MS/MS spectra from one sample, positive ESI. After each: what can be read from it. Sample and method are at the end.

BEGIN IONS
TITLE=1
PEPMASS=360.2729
325.2576 233
324.2540 999 C19H34NO3+ (loss of 2 H2O)
278.2502 39
123.1134 32
121.1052 32
119.0855 30
109.1002 78 C8H13+
107.0848 46 C8H11+
105.0704 51 C8H9+
95.0818 112
91.0510 38
END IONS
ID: Likely formula C19H37NO5 ([M+H]+, ion C19H38NO5+). Confidence 0.75. It comes off at 853 s.

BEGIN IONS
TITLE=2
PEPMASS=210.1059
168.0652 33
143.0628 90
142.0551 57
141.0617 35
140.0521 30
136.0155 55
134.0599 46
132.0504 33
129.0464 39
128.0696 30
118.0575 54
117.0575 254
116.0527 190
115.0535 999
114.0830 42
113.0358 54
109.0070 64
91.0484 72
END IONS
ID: Candidate ion formulas, none certain: C10H16N3S+ (score 0.22, explains 58%). It comes off at 868 s.

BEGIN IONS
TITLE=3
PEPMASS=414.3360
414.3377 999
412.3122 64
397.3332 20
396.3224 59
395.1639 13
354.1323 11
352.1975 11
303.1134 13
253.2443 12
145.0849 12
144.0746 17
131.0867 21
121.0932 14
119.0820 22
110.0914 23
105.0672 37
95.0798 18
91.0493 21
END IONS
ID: Best ion formula, uncertain: C27H44NO2+. It comes off at 827 s.

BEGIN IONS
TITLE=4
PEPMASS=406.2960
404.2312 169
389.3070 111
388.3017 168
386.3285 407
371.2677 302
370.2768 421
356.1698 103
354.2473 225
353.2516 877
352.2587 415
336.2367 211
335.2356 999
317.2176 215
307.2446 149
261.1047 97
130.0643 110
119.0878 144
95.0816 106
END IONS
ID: Best ion formula, uncertain: C24H40NO4+. It comes off at 787 s.

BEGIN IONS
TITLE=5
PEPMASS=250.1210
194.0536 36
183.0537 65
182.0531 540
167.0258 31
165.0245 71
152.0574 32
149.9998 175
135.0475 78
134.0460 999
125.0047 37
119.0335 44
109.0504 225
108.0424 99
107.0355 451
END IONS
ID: Candidate ion formulas, none certain: C12H16N3O3+ (score 0.09, explains 74%). It comes off at 817 s.

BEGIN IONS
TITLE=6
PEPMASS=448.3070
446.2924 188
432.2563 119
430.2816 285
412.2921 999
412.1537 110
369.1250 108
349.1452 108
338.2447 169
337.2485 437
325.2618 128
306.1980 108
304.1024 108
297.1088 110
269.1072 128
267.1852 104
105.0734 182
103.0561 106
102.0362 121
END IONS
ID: Ion formula C26H42NO5+; adduct and structure open. A better scan would help confirm this. It comes off at 860 s.

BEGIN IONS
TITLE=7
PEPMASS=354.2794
354.2759 942 C24H36NO+ precursor
352.1795 153
338.2527 361
337.2497 999 C24H33O+ (loss of NH3)
337.0779 103
336.1222 103
322.2305 94
319.2432 429 C24H31+ (loss of H2O + NH3)
310.2326 103
297.1367 125
281.0733 96
260.2112 132
119.0835 167 C9H11+
117.0743 118
105.0708 246 C8H9+
100.0714 128
97.0660 96 C6H9O+
95.0880 134
END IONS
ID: Best ion formula, uncertain: C24H36NO+. A better scan would help confirm this. Confidence 0.82. It comes off at 867 s.

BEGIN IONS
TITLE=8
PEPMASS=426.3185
424.2680 168
407.2378 91
390.2819 89
374.2740 196
373.2751 915 C24H37O3+ (loss of 2 H2O + NH3)
372.2852 226
371.2573 395
370.1223 83
358.1310 79
356.2614 165
355.2650 999 C24H35O2+ (loss of H9NO3)
354.2665 504
353.2567 403
337.2573 346
297.1902 72
284.1450 79 C14H22NO5+ (loss of C10H22)
106.0810 70
105.0677 148 C8H9+
END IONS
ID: Best ion formula, uncertain: C24H44NO5+. Confidence 0.87. It comes off at 876 s.

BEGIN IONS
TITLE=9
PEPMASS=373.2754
371.2234 104
357.2610 155
356.2672 454
355.2627 999 C24H35O2+ (loss of H2O)
355.1021 68
342.2112 39
337.2449 58
323.1528 39
319.2613 41 C21H35O2+ (loss of C3H2O)
317.1341 40
301.1449 41
287.1456 37
273.1840 46 C18H25O2+ (loss of C6H12O)
272.0946 45
268.1174 49
107.0811 80
105.0638 118
104.0788 42
END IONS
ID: Likely formula C24H36O3 ([M+H]+, ion C24H37O3+). Likely class: Steroids and steroid derivatives. Confidence 0.81. It comes off at 816 s.

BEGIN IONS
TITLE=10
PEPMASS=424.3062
390.2706 65
389.2699 262 C24H37O4+ (loss of H2O + NH3)
372.2633 77
371.2584 400 C24H35O3+ (loss of 2 H2O + NH3)
354.2505 196
353.2484 999 C24H33O2+ (loss of H9NO3)
336.2394 69
335.2376 319 C24H31O+ (loss of H11NO4)
317.2263 72
297.1822 35
271.1705 106
143.0860 36
105.0682 54 C8H9+
END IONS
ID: Likely 7-Ketodeoxycholic acid, CC(CCC(=O)O)C1CCC2C3C(=O)CC4CC(O)CCC4(C)C3CC(O)C12C or a close isomer (C24H38O5, [M+NH4]+). Likely class: Steroids and steroid derivatives. Confidence 0.85. It comes off at 902 s.
Possible structures for C24H38O5 [M+NH4]+ (probability): 7-Ketodeoxycholic acid, CC(CCC(=O)O)C1CCC2C3C(=O)CC4CC(O)CCC4(C)C3CC(O)C12C, p=0.47; other, p=0.53

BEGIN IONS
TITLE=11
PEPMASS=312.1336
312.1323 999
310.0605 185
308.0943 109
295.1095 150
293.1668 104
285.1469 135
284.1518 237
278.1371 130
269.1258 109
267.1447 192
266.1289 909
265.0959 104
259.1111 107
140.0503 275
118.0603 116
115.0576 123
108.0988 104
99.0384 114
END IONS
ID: Best ion formula, uncertain: C17H18N3O3+. It comes off at 842 s.

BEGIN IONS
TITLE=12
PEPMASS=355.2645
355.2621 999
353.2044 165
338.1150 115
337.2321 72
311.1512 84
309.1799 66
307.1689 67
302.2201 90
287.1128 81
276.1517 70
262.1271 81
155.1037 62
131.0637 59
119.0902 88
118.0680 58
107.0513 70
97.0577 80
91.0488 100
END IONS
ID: Best ion formula, uncertain: C24H35O2+. Another ion of the same compound would help confirm this. It comes off at 816 s.

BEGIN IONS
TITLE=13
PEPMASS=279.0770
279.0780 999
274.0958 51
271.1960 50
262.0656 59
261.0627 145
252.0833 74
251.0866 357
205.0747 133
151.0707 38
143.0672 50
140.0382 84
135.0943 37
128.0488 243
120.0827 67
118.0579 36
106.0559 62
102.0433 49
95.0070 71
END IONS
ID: Best ion formula, uncertain: C16H11N2O3+. A better scan would help confirm this. It comes off at 892 s.

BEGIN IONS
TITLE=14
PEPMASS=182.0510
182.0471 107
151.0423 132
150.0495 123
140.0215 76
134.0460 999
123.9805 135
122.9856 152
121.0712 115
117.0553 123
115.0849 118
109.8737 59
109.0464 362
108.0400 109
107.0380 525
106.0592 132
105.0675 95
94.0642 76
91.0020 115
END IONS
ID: [M+H]+ of C6H7N5S, probably 6-Methylthioguanine, CSc1nc(N)nc2[nH]cnc12. It comes off at 817 s.

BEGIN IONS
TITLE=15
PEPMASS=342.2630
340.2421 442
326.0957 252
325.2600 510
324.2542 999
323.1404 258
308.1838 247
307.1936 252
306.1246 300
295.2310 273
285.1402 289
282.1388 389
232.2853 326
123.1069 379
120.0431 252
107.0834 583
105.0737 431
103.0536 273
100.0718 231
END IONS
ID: Best ion formula, uncertain: C19H36NO4+. Another ion of the same compound would help confirm this. Much of the strong signal is not assigned to this ion. It comes off at 854 s.

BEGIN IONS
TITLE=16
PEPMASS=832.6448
817.6174 351
816.6187 845
815.6164 385 C48H83N2O8+ (loss of NH3)
430.2942 119
426.3321 78
425.3385 90
410.3164 104
409.3147 635
408.3112 999 C24H42NO4+
390.2995 69 C24H40NO3+
373.2940 158 C21H41O5+
372.2894 279 C24H38NO2+
356.2816 84
355.2823 589 C21H39O4+
354.2789 920 C24H36NO+
338.2568 276 C22H32N3+
337.2511 438 C24H33O+
319.2419 123 C24H31+
END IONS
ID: Best ion formula, uncertain: C48H86N3O8+. Another ion of the same compound would help confirm this. Confidence 0.84. It comes off at 865 s.

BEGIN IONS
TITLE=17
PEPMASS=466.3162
431.2981 50
430.2966 177 C26H40NO4+ (loss of 2 H2O)
414.2960 44
413.2873 248
412.2854 999 C26H38NO3+ (loss of 3 H2O)
338.2582 65
337.2524 401 C24H33O+ (loss of C2H11NO5)
319.2406 115 C24H31+ (loss of C2H13NO6)
119.0824 32
107.0841 35
END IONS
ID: [M+H]+ of C26H43NO6; best candidate, uncertain: glycocholic acid, CC(CCC(=O)NCC(=O)O)C1CCC2C3C(O)CC4CC(O)CCC4(C)C3CC(O)C12C. Confidence 0.58. It comes off at 859 s.
Possible structures for C26H43NO6 [M+H]+ (probability): glycocholic acid, CC(CCC(=O)NCC(=O)O)C1CCC2C3C(O)CC4CC(O)CCC4(C)C3CC(O)C12C, p=0.58; CC(CCC(=O)NCC(=O)O)C1CCC2C3(O)CCC4CC(O)CCC4(C)C3CC(O)C12C, p=0.12; other, p=0.30

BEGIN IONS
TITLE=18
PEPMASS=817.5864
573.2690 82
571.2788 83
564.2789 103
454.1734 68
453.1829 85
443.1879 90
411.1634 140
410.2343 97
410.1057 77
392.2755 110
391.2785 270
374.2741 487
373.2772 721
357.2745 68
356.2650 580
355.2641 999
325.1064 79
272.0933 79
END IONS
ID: Best ion formula, uncertain: C48H81O10+. It comes off at 815 s.

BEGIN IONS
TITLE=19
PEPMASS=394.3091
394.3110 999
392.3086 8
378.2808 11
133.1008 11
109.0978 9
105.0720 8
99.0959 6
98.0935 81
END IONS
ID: Likely formula C27H39NO ([M+H]+, ion C27H40NO+). It comes off at 895 s.

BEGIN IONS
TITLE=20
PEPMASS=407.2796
405.2046 41
389.2647 62 C24H37O4+ (loss of H2O)
372.2488 42
371.2563 304 C24H35O3+ (loss of 2 H2O)
355.2608 55
354.2559 185
353.2473 999 C24H33O2+ (loss of 3 H2O)
344.2759 69
343.2577 49 C23H35O2+ (loss of CH2O2 + H2O)
336.2339 59
335.2409 212
309.1951 34
307.2433 185
285.2015 34
259.1603 41
129.0652 40
118.0757 38
110.0842 37
END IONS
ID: [M+H]+ of C24H38O5; best candidate, uncertain: 3-alpha-7-beta-12-keto, CC(CCC(=O)O)C1CCC2C3C(O)CC4CC(O)CCC4(C)C3CC(=O)C12C. Likely class: Steroids and steroid derivatives. Confidence 0.59. It comes off at 910 s.
Possible structures for C24H38O5 [M+H]+ (probability): 3-alpha-7-beta-12-keto, CC(CCC(=O)O)C1CCC2C3C(O)CC4CC(O)CCC4(C)C3CC(=O)C12C, p=0.59; 3alpha,12beta-Dihydroxy-11-oxo-5beta-cholan-24-oic Acid, CC(CCC(=O)O)C1CCC2C3CCC4CC(O)CCC4(C)C3C(=O)C(O)C12C, p=0.04; 3alpha,9alpha-Dihydroxy-11-oxo-5beta-cholan-24-oic Acid, CC(CCC(=O)O)C1CCC2C3CCC4CC(O)CCC4(C)C3(O)C(=O)CC12C, p=0.03; CC(CCC(=O)O)C1CCC2C3C(O)C(=O)C4CC(O)CCC4(C)C3CCC12C, p=0.03; other, p=0.31

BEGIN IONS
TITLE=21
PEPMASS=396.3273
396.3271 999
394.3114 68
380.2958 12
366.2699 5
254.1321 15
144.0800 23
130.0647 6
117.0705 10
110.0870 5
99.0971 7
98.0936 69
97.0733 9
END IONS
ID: Ion formula C27H42NO+; adduct and structure open. A better scan would help confirm this. It comes off at 768 s.

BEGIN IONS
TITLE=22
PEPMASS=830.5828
815.5587 79
814.5553 197
813.5591 79
426.3079 178 C20H44NO8+
425.3101 590 C21H45O8+
424.3075 999 C24H42NO5+
407.2781 59 C24H39O5+
390.2725 182
389.2701 332
372.2624 142
371.2565 254 C24H35O3+
355.2504 46
354.2517 386
353.2490 603
336.2440 131
335.2369 211 C24H31O+
317.2267 66 C24H29+
271.1732 85
END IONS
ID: Best ion formula, uncertain: C48H80NO10+. Another ion of the same compound would help confirm this. Confidence 0.60. It comes off at 901 s.

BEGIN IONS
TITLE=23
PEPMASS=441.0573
441.0573 999 C18H13ClF3N4O4+ precursor
439.2480 115
426.0534 51
423.0556 213
397.0330 55 C16H9ClF3N4O3+ (loss of C2H4O)
381.0243 78 C17H9ClF3N2O3+ (loss of CH4N2O)
380.3090 46
379.0147 159
360.0253 55
359.0146 126
334.0396 58
325.0410 49
324.1711 54
324.0063 51
315.0427 51
311.0409 46
303.0277 52
298.1292 53
END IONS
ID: Ion formula C18H13ClF3N4O4+; adduct and structure open. Likely class: Quinolines and derivatives. Confidence 0.95. It comes off at 822 s.

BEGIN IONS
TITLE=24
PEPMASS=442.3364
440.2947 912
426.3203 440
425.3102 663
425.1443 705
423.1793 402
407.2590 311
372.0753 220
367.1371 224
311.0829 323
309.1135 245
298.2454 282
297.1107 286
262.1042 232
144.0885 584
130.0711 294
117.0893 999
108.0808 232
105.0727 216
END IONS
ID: Precursor loses NH3 to 425.3102. Fragments with one fitting formula: 108.0808 C7H10N+. It comes off at 851 s.

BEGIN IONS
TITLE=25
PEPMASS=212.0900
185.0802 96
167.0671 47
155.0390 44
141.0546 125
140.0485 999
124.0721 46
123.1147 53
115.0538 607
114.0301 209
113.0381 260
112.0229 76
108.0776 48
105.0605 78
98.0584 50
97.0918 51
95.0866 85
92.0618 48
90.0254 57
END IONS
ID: Candidate ion formulas, none certain: C10H14NO4+ (score 0.26, explains 62%). It comes off at 826 s.

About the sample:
Organism or sample type: Bacillus
Instrument: micrOTOF-Q II
Study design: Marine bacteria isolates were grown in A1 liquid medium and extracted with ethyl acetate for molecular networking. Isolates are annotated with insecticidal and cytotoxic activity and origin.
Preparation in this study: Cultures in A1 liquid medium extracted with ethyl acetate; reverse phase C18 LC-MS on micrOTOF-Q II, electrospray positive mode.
Setting: marine, Antarctica
Extract: ethyl acetate
Material: bacterial culture extract
Insecticidal activity class: C
Method: C18 reverse phase, ESI positive, micrOTOF-Q II
Medium: A1 liquid medium
Dataset: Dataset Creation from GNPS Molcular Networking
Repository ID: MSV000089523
